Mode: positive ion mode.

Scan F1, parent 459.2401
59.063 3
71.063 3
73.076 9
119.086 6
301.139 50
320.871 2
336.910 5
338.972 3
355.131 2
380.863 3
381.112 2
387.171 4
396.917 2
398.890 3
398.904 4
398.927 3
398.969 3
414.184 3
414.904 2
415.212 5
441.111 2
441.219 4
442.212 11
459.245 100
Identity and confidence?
Mass differences fit NH3 to 442.212. Low-mass fragments fit 119.086 C9H11+, 73.076 C3H9N2+. Formula candidates: C24H35N4O3S+, score 0.22; C27H31N4O3+, score 0.17. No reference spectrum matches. Observed at 36 s.

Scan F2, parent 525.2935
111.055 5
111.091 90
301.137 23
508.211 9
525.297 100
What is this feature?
Low-mass fragments fit 111.091 C6H11N2+, 111.055 C5H7N2O+. Formula candidates: C30H41N2O6+, score 0.09. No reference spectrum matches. Observed at 42 s.

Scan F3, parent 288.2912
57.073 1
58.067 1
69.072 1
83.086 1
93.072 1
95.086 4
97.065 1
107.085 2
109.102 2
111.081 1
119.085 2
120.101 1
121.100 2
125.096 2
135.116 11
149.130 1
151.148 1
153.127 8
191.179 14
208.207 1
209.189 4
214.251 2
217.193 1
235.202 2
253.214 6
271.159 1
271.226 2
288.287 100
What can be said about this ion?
Low-mass fragments fit 83.086 C6H11+. Formula candidates: C17H38NO2+, score 0.25. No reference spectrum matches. Observed at 48 s.

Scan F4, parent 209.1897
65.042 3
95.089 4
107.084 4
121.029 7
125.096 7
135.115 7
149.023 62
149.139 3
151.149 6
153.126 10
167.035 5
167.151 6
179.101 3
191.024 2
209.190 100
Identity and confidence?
Composition C14H25O+; not identified further. A better scan would help confirm this. Observed at 51 s.

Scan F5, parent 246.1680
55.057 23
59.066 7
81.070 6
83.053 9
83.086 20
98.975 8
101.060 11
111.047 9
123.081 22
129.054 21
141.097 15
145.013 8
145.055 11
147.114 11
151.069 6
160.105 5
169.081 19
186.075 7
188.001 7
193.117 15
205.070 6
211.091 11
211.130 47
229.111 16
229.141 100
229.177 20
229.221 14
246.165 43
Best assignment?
Mass differences fit NH3 to 229.141, H2O + NH3 to 211.130. No formula scored well. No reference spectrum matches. Observed at 58 s.

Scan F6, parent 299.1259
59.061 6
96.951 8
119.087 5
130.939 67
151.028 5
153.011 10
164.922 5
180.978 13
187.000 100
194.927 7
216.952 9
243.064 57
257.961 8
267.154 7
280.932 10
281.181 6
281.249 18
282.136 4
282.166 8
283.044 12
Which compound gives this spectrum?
Mass differences fit C4H8 to 243.064. Low-mass fragments fit 59.061 C2H7N2+. No formula scored well. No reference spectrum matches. Observed at 59 s.

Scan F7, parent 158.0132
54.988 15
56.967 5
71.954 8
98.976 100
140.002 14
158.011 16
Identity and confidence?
Likely inorganic or metal-containing ion. (p = 0.80). Observed at 63 s.

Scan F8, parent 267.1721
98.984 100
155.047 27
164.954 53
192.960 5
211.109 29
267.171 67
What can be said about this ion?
[M+H]+ of C12H27O4P, probably Tributyl phosphate, CCCCOP(=O)(OCCCC)OCCCC. Class: Organic phosphoric acids and derivatives. (p = 0.89). Observed at 70 s.
Structure candidates for C12H27O4P [M+H]+, most likely first: Tributyl phosphate, CCCCOP(=O)(OCCCC)OCCCC 0.89; other 0.11
Peak assignments: 98.984: H4O4P+; 155.047: C4H12O4P+; 211.109: C8H20O4P+ from *OP(=O)(OCCCC)OCCCC; 267.171: C12H28O4P+ (precursor)

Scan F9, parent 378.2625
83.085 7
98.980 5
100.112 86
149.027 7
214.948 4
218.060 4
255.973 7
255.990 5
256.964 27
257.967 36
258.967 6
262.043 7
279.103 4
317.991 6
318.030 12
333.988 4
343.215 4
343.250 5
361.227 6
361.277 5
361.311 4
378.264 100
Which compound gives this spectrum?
C22H36NO4+; most likely C22H35NO4 as [M+H]+. No structure assigned. Class: Benzene and substituted derivatives. (p = 0.79). Observed at 81 s.
Peak assignments: 83.085: C6H11+; 100.112: C6H14N+; 378.264: C22H36NO4+ (precursor)

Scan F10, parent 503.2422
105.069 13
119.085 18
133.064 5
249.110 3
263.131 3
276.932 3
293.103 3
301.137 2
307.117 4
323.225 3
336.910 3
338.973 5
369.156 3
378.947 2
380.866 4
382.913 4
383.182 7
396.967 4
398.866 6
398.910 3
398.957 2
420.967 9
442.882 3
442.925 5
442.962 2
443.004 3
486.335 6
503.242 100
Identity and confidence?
Low-mass fragments fit 119.085 C9H11+, 105.069 C8H9+. No formula scored well. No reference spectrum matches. Observed at 100 s.

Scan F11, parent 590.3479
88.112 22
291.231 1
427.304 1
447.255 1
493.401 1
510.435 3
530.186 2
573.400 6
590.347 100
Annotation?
Low-mass fragments fit 88.112 C5H14N+. Formula candidates: C36H48NO6+, score 0.11. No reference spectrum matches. Observed at 104 s.

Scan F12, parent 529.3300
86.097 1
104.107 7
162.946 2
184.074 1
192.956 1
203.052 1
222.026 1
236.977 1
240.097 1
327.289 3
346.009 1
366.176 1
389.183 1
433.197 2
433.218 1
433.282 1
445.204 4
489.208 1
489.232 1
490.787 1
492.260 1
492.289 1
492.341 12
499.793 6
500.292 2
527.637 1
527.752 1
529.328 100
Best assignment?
Low-mass fragments fit 104.107 C5H14NO+, 86.097 C5H12N+. No formula scored well. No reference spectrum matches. Observed at 120 s.

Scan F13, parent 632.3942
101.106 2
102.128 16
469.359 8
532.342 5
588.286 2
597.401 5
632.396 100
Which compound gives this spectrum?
Low-mass fragments fit 102.128 C6H16N+, 101.106 C5H13N2+. No formula scored well. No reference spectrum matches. Observed at 136 s.

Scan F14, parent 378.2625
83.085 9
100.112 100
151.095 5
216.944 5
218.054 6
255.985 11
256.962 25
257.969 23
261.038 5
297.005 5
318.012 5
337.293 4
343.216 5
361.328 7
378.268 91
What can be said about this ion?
Low-mass fragments fit 100.112 C6H14N+, 83.085 C6H11+. Formula candidates: C22H36NO4+, score 0.25. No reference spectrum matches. Observed at 169 s.

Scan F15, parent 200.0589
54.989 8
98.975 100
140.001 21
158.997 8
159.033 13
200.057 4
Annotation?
Reads as calcium adduct ion (CaC7H14NO3+). (p = 0.58). Observed at 169 s.

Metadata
Run type: standard
Material: lipid standards
Method: positive mode QTOF
Data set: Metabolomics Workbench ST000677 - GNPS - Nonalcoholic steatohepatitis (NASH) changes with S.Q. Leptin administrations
